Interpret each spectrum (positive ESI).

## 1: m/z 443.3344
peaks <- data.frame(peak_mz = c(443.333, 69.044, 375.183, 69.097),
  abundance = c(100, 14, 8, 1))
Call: Tentative composition C23H48NaO6+. A better scan would help confirm this. It comes off at 8.5 min.

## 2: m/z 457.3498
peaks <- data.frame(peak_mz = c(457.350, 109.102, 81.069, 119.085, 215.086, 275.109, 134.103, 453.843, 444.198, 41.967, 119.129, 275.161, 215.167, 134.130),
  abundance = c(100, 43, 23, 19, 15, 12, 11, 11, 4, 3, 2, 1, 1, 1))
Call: Tentative composition C24H50NaO6+. A better scan would help confirm this. (p = 0.73). It comes off at 8.4 min.
Chance of each structure for C24H50O6 [M+Na]+: CCCCCCCCCCCCCCOCCOCCOCCOCCOCCO, p=0.14 | other, p=0.86
Annotated peaks: 457.350 = C24H50NaO6+ (precursor) | 119.085 = C9H11+ | 109.102 = C8H13+ | 81.069 = C6H9+

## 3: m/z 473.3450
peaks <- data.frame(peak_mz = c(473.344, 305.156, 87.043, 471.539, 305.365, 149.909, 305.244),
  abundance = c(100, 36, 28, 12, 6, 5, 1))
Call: Tentative composition C24H50NaO7+. A better scan would help confirm this. It comes off at 7.9 min.

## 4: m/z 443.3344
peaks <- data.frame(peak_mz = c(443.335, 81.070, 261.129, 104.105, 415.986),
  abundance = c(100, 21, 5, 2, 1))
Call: Tentative composition C23H48NaO6+. A better scan would help confirm this. (p = 0.86). It comes off at 8.0 min.
Chance of each structure for C23H48O6 [M+Na]+: 2-[2-[2-[2-(2-tridecoxyethoxy)ethoxy]ethoxy]ethoxy]ethanol, CCCCCCCCCCCCCOCCOCCOCCOCCOCCO, p=0.22 | CCCCCCCCCC(CCC)OCCOCCOCCOCCOCCO, p=0.05 | CC(C)CCCCCCCCCCOCCOCCOCCOCCOCCO, p=0.03 | CCCCCCCCC(CCCC)OCCOCCOCCOCCOCCO, p=0.03 | CCCCCCCC(CCCCC)OCCOCCOCCOCCOCCO, p=0.03 | other, p=0.64
Annotated peaks: 443.335 = C23H48NaO6+ (precursor) | 261.129 = C10H22NaO6+ | 81.070 = C6H9+

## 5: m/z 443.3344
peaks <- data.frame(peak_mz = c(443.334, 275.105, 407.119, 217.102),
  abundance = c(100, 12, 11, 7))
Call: Tentative composition C23H48NaO6+. A better scan would help confirm this. It comes off at 8.1 min.

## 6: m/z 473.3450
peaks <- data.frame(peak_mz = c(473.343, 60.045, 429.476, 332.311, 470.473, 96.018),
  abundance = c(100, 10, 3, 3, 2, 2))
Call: Tentative composition C24H50NaO7+. A better scan would help confirm this. It comes off at 8.0 min.

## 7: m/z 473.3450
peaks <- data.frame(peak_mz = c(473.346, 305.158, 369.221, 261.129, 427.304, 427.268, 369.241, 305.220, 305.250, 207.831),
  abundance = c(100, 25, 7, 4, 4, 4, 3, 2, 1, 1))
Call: [M+Na]+ of C24H50O7; probably Hexaethylene glycol monododecyl ether, CCCCCCCCCCCCOCCOCCOCCOCCOCCOCCO or a near isomer. (p = 0.70). It comes off at 8.2 min.
Chance of each structure for C24H50O7 [M+Na]+: Hexaethylene glycol monododecyl ether, CCCCCCCCCCCCOCCOCCOCCOCCOCCOCCO, p=0.70 | other, p=0.30
Annotated peaks: 473.346 = C24H50NaO7+ (precursor) | 427.304 = C22H44NaO6+ (C2H6O lost) | 305.158 = C12H26NaO7+ | 261.129 = C10H22NaO6+

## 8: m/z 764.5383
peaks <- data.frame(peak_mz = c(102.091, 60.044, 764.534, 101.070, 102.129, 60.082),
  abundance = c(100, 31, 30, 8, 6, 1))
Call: By mass alone: 101.070 C4H9N2O+, 60.044 C2H6NO+. It comes off at 8.6 min.

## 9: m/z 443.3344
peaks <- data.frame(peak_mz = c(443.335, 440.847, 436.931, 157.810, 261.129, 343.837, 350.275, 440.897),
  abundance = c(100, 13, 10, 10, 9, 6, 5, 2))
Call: Tentative composition C23H48NaO6+. A better scan would help confirm this. It comes off at 7.9 min.

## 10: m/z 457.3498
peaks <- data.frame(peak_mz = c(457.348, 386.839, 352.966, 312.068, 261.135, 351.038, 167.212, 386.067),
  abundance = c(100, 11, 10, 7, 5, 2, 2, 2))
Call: Tentative composition C24H50NaO6+. A better scan would help confirm this. It comes off at 8.3 min.

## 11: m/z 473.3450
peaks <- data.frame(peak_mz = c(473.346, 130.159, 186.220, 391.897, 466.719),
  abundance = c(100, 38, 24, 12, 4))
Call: Tentative composition C24H50NaO7+. A better scan would help confirm this. It comes off at 8.0 min.

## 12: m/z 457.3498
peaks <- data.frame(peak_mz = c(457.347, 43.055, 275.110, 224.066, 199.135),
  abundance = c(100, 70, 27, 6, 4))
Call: Tentative composition C24H50NaO6+. A better scan would help confirm this. (p = 0.69). It comes off at 7.9 min.
Chance of each structure for C24H50O6 [M+Na]+: CCCCCCCCCCCCCCOCCOCCOCCOCCOCCO, p=0.26 | other, p=0.74
Annotated peaks: 457.347 = C24H50NaO6+ (precursor) | 43.055 = C3H7+

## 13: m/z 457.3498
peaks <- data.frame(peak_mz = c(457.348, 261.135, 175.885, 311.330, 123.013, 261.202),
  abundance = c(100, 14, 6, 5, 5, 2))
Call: Tentative composition C24H50NaO6+. A better scan would help confirm this. It comes off at 8.0 min.

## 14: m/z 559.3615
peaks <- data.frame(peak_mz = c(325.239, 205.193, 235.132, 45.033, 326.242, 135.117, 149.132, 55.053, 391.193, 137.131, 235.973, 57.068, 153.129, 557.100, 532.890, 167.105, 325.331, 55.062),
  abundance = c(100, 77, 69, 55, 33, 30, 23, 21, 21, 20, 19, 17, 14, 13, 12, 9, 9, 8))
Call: Tentative composition C33H51O7+. It comes off at 8.6 min.

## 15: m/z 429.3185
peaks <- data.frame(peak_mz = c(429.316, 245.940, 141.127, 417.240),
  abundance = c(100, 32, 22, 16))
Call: Tentative composition C22H46NaO6+. A better scan would help confirm this. It comes off at 8.2 min.

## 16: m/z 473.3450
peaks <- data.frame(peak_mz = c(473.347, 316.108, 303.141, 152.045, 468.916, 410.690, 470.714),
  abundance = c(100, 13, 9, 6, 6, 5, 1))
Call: Tentative composition C24H50NaO7+. A better scan would help confirm this. It comes off at 8.4 min.

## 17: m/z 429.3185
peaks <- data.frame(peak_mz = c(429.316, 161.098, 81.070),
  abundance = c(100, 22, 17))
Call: Tentative composition C22H46NaO6+. A better scan would help confirm this. It comes off at 7.9 min.

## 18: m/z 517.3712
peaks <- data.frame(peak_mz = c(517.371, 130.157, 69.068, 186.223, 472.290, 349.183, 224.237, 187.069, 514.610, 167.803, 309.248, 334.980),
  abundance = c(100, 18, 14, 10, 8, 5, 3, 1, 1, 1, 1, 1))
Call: Tentative composition C26H54NaO8+. A better scan would help confirm this. It comes off at 8.4 min.

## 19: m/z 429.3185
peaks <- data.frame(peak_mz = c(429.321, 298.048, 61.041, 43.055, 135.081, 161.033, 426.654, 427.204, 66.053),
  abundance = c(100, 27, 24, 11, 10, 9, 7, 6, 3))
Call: Tentative composition C22H46NaO6+. A better scan would help confirm this. It comes off at 7.9 min.

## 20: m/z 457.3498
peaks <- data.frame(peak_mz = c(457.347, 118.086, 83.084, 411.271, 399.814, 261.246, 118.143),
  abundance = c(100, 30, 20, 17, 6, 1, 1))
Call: Tentative composition C24H50NaO6+. A better scan would help confirm this. It comes off at 8.3 min.

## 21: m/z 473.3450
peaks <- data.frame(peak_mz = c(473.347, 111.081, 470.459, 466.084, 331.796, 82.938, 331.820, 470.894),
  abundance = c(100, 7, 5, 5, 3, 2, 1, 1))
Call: Tentative composition C24H50NaO7+. A better scan would help confirm this. It comes off at 8.3 min.

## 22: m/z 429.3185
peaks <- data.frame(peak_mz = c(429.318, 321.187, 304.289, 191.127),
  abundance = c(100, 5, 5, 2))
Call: Tentative composition C22H46NaO6+. A better scan would help confirm this. It comes off at 8.5 min.

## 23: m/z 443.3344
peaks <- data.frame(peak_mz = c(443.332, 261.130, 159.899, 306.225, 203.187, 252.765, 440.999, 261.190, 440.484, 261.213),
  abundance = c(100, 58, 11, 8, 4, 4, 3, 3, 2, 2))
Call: Tentative composition C23H48NaO6+. A better scan would help confirm this. (p = 0.87). It comes off at 8.2 min.
Chance of each structure for C23H48O6 [M+Na]+: 2-[2-[2-[2-(2-tridecoxyethoxy)ethoxy]ethoxy]ethoxy]ethanol, CCCCCCCCCCCCCOCCOCCOCCOCCOCCO, p=0.23 | CC(C)CCCCCCCCCCOCCOCCOCCOCCOCCO, p=0.04 | CCCCCCCCCC(CCC)OCCOCCOCCOCCOCCO, p=0.03 | other, p=0.70
Annotated peaks: 443.332 = C23H48NaO6+ (precursor) | 261.130 = C10H22NaO6+

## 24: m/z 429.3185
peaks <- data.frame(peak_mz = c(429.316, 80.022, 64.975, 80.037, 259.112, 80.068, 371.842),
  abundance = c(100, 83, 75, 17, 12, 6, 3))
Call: Tentative composition C22H46NaO6+. A better scan would help confirm this. Much of the strong signal is not assigned to this ion. It comes off at 8.0 min.

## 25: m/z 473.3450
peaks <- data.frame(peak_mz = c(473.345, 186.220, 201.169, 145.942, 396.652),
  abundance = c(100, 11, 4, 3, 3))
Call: Tentative composition C24H50NaO7+. A better scan would help confirm this. It comes off at 8.1 min.

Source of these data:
Species: Thapsia garganica
Preparation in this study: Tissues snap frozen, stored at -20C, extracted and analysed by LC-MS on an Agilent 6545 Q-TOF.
Study: Thapsia Chemical Defense
Accession: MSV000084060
